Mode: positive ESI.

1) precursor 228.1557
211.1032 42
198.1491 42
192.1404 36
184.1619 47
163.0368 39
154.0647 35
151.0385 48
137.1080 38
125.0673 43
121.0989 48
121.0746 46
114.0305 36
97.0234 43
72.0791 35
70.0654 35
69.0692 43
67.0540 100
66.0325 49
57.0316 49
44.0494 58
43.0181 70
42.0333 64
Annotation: Best ion formula, uncertain: C12H22NO3+. This scan alone may not settle the call. Estimated probability 0.81. RT = 6.4 min CE 20.
Peaks: 42.0333 C2H4N+; 43.0181 C2H3O+; 44.0494 C2H6N+; 57.0316 C3H5O+; 66.0325 C4H4N+; 67.0540 C5H7+; 69.0692 C5H9+; 70.0654 C4H8N+; 72.0791 C4H10N+; 121.0989 C9H13+; 198.1491 C11H20NO2+ loss of CH2O

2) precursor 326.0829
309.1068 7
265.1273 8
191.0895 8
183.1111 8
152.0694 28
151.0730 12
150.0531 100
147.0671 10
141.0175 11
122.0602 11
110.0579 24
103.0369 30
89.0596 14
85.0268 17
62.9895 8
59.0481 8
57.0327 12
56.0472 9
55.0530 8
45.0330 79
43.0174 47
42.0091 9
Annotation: Best ion formula, uncertain: C14H16NO8+. This scan alone may not settle the call. Estimated probability 0.84. RT = 6.4 min CE 20.
Peaks: 43.0174 C2H3O+; 45.0330 C2H5O+; 55.0530 C4H7+; 57.0327 C3H5O+; 59.0481 C3H7O+; 85.0268 C4H5O2+; 89.0596 C4H9O2+; 103.0369 C4H7O3+; 110.0579 C6H8NO+; 122.0602 C7H8NO+; 141.0175 C6H5O4+; 150.0531 C8H8NO2+; 151.0730 C9H11O2+; 152.0694 C8H10NO2+

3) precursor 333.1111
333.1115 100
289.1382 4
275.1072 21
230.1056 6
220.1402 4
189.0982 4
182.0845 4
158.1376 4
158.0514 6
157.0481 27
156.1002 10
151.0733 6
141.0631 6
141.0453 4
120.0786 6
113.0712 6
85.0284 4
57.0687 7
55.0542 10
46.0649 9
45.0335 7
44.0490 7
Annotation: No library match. No formula scored well. Fragments with one fitting formula: 113.0712 C5H9N2O+, 57.0687 C4H9+, 55.0542 C4H7+, 46.0649 C2H8N+, 45.0335 C2H5O+, 44.0490 C2H6N+. RT = 6.4 min CE 20.

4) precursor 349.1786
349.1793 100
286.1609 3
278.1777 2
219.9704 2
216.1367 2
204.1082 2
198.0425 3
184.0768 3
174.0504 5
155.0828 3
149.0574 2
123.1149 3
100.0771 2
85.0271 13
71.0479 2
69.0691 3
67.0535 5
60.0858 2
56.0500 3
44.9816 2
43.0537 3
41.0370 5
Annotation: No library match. No formula scored well. Fragments with one fitting formula: 69.0691 C5H9+, 56.0500 C3H6N+, 43.0537 C3H7+, 41.0370 C3H5+. RT = 6.4 min CE 20.

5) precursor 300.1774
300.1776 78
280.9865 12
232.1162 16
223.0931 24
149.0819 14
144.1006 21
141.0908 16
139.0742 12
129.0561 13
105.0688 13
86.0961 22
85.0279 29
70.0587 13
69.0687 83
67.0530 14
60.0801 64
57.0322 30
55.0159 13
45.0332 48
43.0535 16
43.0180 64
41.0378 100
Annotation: The ion is C15H26NO5+. This scan alone may not settle the call. Estimated probability 0.92. RT = 6.4 min CE 20.
Peaks: 41.0378 C3H5+; 43.0180 C2H3O+; 43.0535 C3H7+; 45.0332 C2H5O+; 55.0159 C3H3O+; 57.0322 C3H5O+; 60.0801 C3H10N+; 67.0530 C5H7+; 69.0687 C5H9+; 85.0279 C4H5O2+; 86.0961 C5H12N+; 105.0688 C8H9+; 139.0742 C8H11O2+; 141.0908 C8H13O2+; 144.1006 C7H14NO2+; 223.0931 C12H15O4+ loss of C3H11NO; 232.1162 C10H18NO5+ loss of C5H8; 300.1776 C15H26NO5+ (precursor)

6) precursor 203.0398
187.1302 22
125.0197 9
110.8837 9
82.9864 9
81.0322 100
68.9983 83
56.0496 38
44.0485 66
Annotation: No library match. No formula scored well. Fragments with one fitting formula: 44.0485 C2H6N+. RT = 6.4 min CE 20.

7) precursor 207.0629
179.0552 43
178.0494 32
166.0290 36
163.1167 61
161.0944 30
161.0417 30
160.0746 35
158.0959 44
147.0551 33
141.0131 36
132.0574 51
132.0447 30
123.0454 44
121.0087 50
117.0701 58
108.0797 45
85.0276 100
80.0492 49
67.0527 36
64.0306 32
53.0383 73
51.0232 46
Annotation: Best ion formula, uncertain: C11H11O4+. This scan alone may not settle the call. RT = 6.4 min CE 20.

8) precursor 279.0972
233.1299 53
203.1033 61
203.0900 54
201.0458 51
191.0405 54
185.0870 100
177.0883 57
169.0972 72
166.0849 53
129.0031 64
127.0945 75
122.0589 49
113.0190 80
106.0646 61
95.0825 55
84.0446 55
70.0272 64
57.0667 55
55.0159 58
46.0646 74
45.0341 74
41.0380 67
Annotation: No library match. No formula scored well. Fragments with one fitting formula: 84.0446 C4H6NO+, 70.0272 C3H4NO+, 55.0159 C3H3O+, 46.0646 C2H8N+, 45.0341 C2H5O+, 41.0380 C3H5+. Possible markers: 84.0446 (glutamate or glutamine fragment). RT = 6.4 min CE 20.

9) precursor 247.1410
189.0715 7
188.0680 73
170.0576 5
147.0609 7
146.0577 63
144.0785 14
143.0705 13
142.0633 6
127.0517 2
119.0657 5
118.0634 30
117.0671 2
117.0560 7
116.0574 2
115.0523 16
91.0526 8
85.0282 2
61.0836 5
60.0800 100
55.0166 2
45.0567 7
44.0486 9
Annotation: [M]+ of C14H19N2O2, probably Hypaphorine, C[N+](C)(C)C(Cc1c[nH]c2ccccc12)C(=O)O. Class: Carboxylic acids and derivatives. Estimated probability 0.89. RT = 6.4 min CE 20.
Peaks: 44.0486 C2H6N+; 60.0800 C3H10N+ protonated trimethylamine; 91.0526 C7H7+; 115.0523 C9H7+; 118.0634 C8H8N+ (piece *c1c[nH]c2ccccc12); 142.0633 C10H8N+; 144.0785 C10H10N+; 146.0577 C9H8NO+; 170.0576 C11H8NO+ loss of C3H11NO; 188.0680 C11H10NO2+ (piece *C(Cc1c[nH]c2ccccc12)C(=O)O)
Chance of each structure for C14H19N2O2 [M]+: Hypaphorine, C[N+](C)(C)C(Cc1c[nH]c2ccccc12)C(=O)O 89%; something else 11%

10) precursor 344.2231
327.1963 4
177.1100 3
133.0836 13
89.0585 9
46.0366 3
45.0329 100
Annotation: [M+NH4]+ of C14H30O8, probably heptaethylene glycol, OCCOCCOCCOCCOCCOCCOCCO. Class: Organooxygen compounds. Estimated probability 0.87. RT = 6.4 min CE 20.
Peaks: 45.0329 C2H5O+; 89.0585 C4H9O2+ (piece *CCOCCO); 133.0836 C6H13O3+ (piece *CCOCCOCCO)
Chance of each structure for C14H30O8 [M+NH4]+: heptaethylene glycol, OCCOCCOCCOCCOCCOCCOCCO 87%; something else 13%

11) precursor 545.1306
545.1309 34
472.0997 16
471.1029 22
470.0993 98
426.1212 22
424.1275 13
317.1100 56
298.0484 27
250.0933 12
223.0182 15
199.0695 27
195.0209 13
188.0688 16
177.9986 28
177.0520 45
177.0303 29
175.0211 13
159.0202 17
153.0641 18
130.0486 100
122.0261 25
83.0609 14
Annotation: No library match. No formula scored well. Precursor loses C2H5NO2 to 470.0993. Fragments with one fitting formula: 83.0609 C4H7N2+. RT = 6.5 min CE 20.

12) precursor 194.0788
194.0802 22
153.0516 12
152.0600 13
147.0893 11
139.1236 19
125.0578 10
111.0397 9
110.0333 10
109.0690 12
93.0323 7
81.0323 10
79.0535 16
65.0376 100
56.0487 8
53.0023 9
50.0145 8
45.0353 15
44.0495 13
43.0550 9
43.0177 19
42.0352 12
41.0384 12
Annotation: Best ion formula, uncertain: C10H12NO3+. This scan alone may not settle the call. Estimated probability 0.90. RT = 6.5 min CE 20.
Peaks: 41.0384 C3H5+; 42.0352 C2H4N+; 43.0177 C2H3O+; 43.0550 C3H7+; 44.0495 C2H6N+; 53.0023 C3HO+; 56.0487 C3H6N+; 65.0376 C5H5+; 79.0535 C6H7+; 81.0323 C5H5O+; 93.0323 C6H5O+; 125.0578 C7H9O2+ loss of C3H3NO; 194.0802 C10H12NO3+ (precursor)

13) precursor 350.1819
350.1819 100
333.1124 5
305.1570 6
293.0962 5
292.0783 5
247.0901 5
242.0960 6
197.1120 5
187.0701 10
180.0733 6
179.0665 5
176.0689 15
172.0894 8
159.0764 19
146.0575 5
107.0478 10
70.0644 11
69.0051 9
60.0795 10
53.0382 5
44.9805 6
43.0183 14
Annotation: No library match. No formula scored well. Fragments with one fitting formula: 70.0644 C4H8N+, 60.0795 C3H10N+, 43.0183 C2H3O+. Possible markers: 70.0644 (proline immonium). RT = 6.5 min CE 20.

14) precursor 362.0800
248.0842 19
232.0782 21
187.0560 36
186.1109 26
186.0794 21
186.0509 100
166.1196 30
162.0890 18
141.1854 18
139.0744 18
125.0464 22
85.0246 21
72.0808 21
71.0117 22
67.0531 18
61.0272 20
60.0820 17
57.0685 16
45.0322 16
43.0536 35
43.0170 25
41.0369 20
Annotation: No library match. No formula scored well. Precursor loses C6H8O6 to 186.0509. Fragments with one fitting formula: 72.0808 C4H10N+, 71.0117 C3H3O2+, 61.0272 C2H5O2+, 60.0820 C3H10N+, 57.0685 C4H9+, 45.0322 C2H5O+, 43.0536 C3H7+, 43.0170 C2H3O+, 41.0369 C3H5+. RT = 6.5 min CE 20.

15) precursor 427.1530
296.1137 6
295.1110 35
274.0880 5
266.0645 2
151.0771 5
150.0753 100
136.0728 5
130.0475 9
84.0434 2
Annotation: [M+H]+ of C16H22N6O8; best candidate, uncertain: CC(O)C(NC(=O)N(C)c1ncnc2c1ncn2C1OC(CO)C(O)C1O)C(=O)O. Estimated probability 0.59. RT = 6.5 min CE 20.
Peaks: 274.0880 C11H16NO7+
Chance of each structure for C16H22N6O8 [M+H]+: CC(O)C(NC(=O)N(C)c1ncnc2c1ncn2C1OC(CO)C(O)C1O)C(=O)O 59%; something else 41%

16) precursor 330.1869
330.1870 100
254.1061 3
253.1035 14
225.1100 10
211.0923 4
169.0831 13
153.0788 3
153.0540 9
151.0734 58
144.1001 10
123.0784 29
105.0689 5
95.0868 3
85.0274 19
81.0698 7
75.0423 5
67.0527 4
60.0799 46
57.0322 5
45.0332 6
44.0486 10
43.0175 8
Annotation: C16H28NO6+; most likely C16H27NO6 as [M+H]+. No structure assigned. Class: Fatty Acyls. Estimated probability 0.93. RT = 6.5 min CE 20.
Peaks: 43.0175 C2H3O+; 44.0486 C2H6N+; 45.0332 C2H5O+; 57.0322 C3H5O+; 60.0799 C3H10N+; 67.0527 C5H7+; 75.0423 C3H7O2+; 81.0698 C6H9+; 85.0274 C4H5O2+; 95.0868 C7H11+; 105.0689 C8H9+; 123.0784 C8H11O+; 144.1001 C7H14NO2+; 151.0734 C9H11O2+; 153.0540 C8H9O3+; 169.0831 C9H13O3+; 225.1100 C12H17O4+; 253.1035 C13H17O5+ loss of C3H11NO; 330.1870 C16H28NO6+ (precursor)

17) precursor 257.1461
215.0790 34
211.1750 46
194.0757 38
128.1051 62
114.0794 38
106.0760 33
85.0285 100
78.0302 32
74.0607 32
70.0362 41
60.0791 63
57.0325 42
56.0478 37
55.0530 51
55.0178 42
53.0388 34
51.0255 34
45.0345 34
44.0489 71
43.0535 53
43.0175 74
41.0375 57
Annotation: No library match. Formula candidates: C12H21N2O4+ (78% of fragment height). Precursor loses C5H7NO3 to 128.1051. Fragments with one fitting formula: 74.0607 C3H8NO+, 60.0791 C3H10N+, 57.0325 C3H5O+, 56.0478 C3H6N+, 55.0530 C4H7+, 55.0178 C3H3O+, 53.0388 C4H5+, 45.0345 C2H5O+, 44.0489 C2H6N+, 43.0535 C3H7+, 43.0175 C2H3O+, 41.0375 C3H5+. RT = 6.5 min CE 20.

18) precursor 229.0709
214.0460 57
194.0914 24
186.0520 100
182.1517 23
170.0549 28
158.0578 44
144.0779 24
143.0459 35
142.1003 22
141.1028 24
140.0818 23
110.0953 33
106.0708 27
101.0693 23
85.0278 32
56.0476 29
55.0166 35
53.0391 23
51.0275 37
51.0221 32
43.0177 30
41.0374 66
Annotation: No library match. Formula candidates: C11H9N4O2+ (64% of fragment height). Top candidate: [M+H]+ of C11H8N4O2. Assuming C11H9N4O2+: peaks explained: 85.0278 C4H5O2+, 55.0166 C3H3O+, 53.0391 C4H5+, 51.0221 C4H3+, 43.0177 C2H3O+, 41.0374 C3H5+. RT = 6.5 min CE 20.

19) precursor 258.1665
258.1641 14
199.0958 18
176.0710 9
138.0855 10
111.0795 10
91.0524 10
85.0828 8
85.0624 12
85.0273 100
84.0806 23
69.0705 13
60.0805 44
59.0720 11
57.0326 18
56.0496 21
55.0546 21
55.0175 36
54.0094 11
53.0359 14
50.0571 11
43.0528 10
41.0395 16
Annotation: Best ion formula, uncertain: C13H24NO4+. Estimated probability 0.61. RT = 6.5 min CE 20.
Peaks: 41.0395 C3H5+; 43.0528 C3H7+; 55.0175 C3H3O+; 55.0546 C4H7+; 56.0496 C3H6N+; 57.0326 C3H5O+; 60.0805 C3H10N+; 69.0705 C5H9+; 84.0806 C5H10N+; 85.0273 C4H5O2+; 91.0524 C7H7+; 111.0795 C7H11O+; 199.0958 C10H15O4+ loss of C3H9N

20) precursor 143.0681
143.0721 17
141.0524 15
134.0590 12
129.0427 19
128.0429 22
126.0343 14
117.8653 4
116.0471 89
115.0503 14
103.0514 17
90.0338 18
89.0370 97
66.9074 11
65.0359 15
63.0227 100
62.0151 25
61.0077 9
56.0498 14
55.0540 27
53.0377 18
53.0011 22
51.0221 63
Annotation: Best ion formula, uncertain: C7H11O3+. Estimated probability 0.61. RT = 6.6 min CE 20.
Peaks: 51.0221 C4H3+ loss of C3H8O3; 53.0011 C3HO+ loss of C4H10O2; 53.0377 C4H5+ loss of C3H6O3; 55.0540 C4H7+ loss of C3H4O3; 63.0227 C5H3+ loss of C2H8O3; 89.0370 C7H5+ loss of 3 H2O

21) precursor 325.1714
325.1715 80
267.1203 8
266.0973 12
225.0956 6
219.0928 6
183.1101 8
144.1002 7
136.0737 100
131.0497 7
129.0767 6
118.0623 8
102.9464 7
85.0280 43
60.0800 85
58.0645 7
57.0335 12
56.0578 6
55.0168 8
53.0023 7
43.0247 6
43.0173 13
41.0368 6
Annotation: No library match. No formula scored well. Precursor loses C3H9N to 266.0973. Fragments with one fitting formula: 60.0800 C3H10N+, 58.0645 C3H8N+, 57.0335 C3H5O+, 55.0168 C3H3O+, 43.0173 C2H3O+, 41.0368 C3H5+. RT = 6.6 min CE 20.

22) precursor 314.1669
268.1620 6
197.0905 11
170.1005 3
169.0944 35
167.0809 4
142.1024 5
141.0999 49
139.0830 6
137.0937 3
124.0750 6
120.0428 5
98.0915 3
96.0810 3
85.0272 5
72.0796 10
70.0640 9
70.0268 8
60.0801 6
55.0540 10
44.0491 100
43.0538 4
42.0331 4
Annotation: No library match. Formula candidates: C14H24N3O5+ (90% of fragment height). Fragments with one fitting formula: 72.0796 C4H10N+, 70.0640 C4H8N+, 70.0268 C3H4NO+, 60.0801 C3H10N+, 55.0540 C4H7+, 44.0491 C2H6N+. RT = 6.6 min CE 20.

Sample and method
Species: Homo sapiens
Mass spectrometer: Bruker TIMS tof MS
Preparation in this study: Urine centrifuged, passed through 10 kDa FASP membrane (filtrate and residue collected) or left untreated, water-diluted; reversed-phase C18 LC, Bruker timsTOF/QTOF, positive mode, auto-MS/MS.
Material: urine
Extract: FASP filtrate
Sample metadata: factor: Metabolite peak Area; sample source: Urine
Project: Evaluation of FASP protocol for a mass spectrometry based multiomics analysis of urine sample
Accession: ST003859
